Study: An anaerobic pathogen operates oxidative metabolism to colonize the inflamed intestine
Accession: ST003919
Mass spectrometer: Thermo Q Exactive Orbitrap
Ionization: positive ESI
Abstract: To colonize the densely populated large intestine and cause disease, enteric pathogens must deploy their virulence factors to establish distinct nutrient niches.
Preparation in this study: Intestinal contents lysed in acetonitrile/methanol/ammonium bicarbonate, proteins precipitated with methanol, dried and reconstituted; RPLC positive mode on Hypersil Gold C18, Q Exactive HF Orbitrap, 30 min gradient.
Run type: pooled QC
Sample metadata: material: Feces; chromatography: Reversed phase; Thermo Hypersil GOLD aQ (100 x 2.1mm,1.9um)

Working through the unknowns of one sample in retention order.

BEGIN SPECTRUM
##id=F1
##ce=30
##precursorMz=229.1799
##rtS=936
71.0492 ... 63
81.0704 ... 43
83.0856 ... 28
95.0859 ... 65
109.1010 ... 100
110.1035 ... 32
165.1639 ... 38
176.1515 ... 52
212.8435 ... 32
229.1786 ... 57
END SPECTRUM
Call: Ion C13H25O3+, likely [M+H]+ of C13H24O3; structure open.
Fragment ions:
71.0492 C4H7O+
81.0704 C6H9+
83.0856 C6H11+
95.0859 C7H11+
109.1010 C8H13+
165.1639 C12H21+
229.1786 C13H25O3+ (precursor)

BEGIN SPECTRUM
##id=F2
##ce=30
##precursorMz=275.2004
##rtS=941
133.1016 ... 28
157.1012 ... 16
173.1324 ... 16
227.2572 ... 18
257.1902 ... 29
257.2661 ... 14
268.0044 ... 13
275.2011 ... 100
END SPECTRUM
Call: Tentatively Nandrolone, CC12CCC3C4CCC(=O)C=C4CCC3C1CCC2O (C18H26O2, [M+H]+).
Structure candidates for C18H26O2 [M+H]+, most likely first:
Nandrolone, CC12CCC3C4CCC(=O)C=C4CCC3C1CCC2O, p=0.61
CC12CCC3C4CCC(=O)C=C4CCC3C1CCCO2, p=0.19
CC12CCC(=O)C=C1CC1C2CCC2(C)C(O)CCC12, p=0.05
none of these, p=0.15
Fragment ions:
133.1016 C10H13+
157.1012 C12H13+
173.1324 C13H17+
257.1902 C18H25O+
275.2011 C18H27O2+ (precursor)

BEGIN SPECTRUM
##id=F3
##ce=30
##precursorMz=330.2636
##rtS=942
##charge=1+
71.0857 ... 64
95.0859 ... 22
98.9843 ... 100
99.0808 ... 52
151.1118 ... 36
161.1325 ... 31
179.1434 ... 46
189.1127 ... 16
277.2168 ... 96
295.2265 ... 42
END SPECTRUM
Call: Ion C18H36NO4+, likely [M+NH4]+ of C18H32O4; structure open.
Fragment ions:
71.0857 C5H11+
95.0859 C7H11+
99.0808 C6H11O+
151.1118 C10H15O+
161.1325 C12H17+
179.1434 C12H19O+
189.1127 C9H17O4+
277.2168 C18H29O2+
295.2265 C18H31O3+

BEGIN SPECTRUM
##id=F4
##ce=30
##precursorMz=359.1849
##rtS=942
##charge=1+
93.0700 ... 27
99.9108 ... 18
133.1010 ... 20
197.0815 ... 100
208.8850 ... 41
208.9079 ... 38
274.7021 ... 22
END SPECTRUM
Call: Tentative composition C21H27O5+.
Structure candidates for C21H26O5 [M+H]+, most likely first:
COC1=C(OC)C(=O)C(CCCCC#CCCCC#CCO)=C(C)C1=O, p=0.27
none of these, p=0.73
Fragment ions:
93.0700 C7H9+
133.1010 C10H13+
197.0815 C10H13O4+

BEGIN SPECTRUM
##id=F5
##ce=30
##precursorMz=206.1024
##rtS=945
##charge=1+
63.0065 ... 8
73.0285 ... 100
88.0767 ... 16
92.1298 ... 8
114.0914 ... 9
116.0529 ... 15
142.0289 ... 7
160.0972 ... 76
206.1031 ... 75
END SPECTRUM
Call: Ion C8H16NO5+, likely [M+H]+ of C8H15NO5; structure open. Class: Carboxylic acids and derivatives.
Structure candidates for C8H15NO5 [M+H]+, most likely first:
O=COCCN(CCO)CCOC=O (in silico), p=0.12
none of these, p=0.88
Fragment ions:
73.0285 C3H5O2+
88.0767 C4H10NO+
114.0914 C6H12NO+
160.0972 C7H14NO3+
206.1031 C8H16NO5+ (precursor)

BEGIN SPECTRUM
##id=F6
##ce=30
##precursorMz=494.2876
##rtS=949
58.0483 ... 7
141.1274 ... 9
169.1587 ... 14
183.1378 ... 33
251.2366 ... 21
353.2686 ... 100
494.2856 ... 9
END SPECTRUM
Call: Tentative composition C23H45NO8P+. Class: Glycerophospholipids.
Fragment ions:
141.1274 C9H17O+
169.1587 C11H21O+
183.1378 C11H19O2+
251.2366 C17H31O+
353.2686 C21H37O4+
494.2856 C23H45NO8P+ (precursor)

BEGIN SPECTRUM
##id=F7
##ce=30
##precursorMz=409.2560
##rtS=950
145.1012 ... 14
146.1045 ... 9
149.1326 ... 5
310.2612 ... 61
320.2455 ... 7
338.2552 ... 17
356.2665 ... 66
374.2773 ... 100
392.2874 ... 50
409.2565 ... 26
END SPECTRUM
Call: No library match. No confident formula. Fragments with one fitting formula: 149.1326 C11H17+, 145.1012 C11H13+. The spectrum may be mixed.

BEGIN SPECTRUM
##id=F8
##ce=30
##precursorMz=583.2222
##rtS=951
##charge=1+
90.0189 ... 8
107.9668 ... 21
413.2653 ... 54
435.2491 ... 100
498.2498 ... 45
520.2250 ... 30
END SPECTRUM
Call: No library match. Ranked ion formulas (unconfirmed): C32H34F3N2O3S+, score 0.39.

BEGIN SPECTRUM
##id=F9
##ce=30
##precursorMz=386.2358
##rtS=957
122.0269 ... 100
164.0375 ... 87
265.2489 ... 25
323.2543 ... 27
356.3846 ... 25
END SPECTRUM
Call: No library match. Ranked ion formulas (unconfirmed): C20H36NO4S+, score 0.62. If right, neutral C20H35NO4S, [M+H]+. Under C20H36NO4S+: fragment formulas: 164.0375 C5H10NO3S+, 122.0269 C3H8NO2S+.

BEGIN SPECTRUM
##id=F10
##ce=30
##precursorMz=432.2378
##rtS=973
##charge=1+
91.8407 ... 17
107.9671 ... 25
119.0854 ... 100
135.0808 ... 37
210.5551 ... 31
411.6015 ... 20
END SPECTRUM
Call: Tentative composition C24H34NO6+.
Fragment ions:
119.0854 C9H11+
135.0808 C9H11O+

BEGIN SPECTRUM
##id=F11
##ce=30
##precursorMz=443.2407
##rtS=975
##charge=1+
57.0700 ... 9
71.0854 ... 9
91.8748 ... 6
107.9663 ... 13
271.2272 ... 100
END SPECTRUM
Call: Likely the lipid LPG 13:0 (C19H39O9P, [M+H]+).
Fragment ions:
57.0700 C4H9+
71.0854 C5H11+
271.2272 C16H31O3+

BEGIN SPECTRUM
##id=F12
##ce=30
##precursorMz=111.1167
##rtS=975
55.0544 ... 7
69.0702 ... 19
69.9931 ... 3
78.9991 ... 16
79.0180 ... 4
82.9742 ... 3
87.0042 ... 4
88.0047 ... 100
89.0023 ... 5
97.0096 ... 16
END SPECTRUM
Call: Tentative composition C8H15+. May be an in-source fragment. Much of the strong signal is not assigned to this ion. The spectrum may be mixed.

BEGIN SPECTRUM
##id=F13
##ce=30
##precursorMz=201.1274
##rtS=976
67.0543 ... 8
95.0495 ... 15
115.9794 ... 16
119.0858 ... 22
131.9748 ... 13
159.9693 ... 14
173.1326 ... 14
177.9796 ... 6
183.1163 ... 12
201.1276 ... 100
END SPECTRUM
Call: Tentative composition C14H17O+. The call may need more than this one scan.
Fragment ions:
67.0543 C5H7+
95.0495 C6H7O+
119.0858 C9H11+
173.1326 C13H17+
183.1163 C14H15+
201.1276 C14H17O+ (precursor)

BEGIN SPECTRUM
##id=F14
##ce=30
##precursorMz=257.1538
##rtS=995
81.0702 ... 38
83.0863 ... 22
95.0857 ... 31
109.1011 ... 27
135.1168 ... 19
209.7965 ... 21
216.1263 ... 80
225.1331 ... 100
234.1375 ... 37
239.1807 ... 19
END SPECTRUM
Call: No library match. No confident formula. Fragments with one fitting formula: 135.1168 C10H15+, 109.1011 C8H13+, 95.0857 C7H11+, 81.0702 C6H9+.

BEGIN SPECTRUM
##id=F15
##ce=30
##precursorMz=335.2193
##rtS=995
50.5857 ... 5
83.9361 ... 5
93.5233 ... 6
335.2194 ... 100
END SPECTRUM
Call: Composition C18H32NaO4+; not identified further. This ion alone may not settle the call.
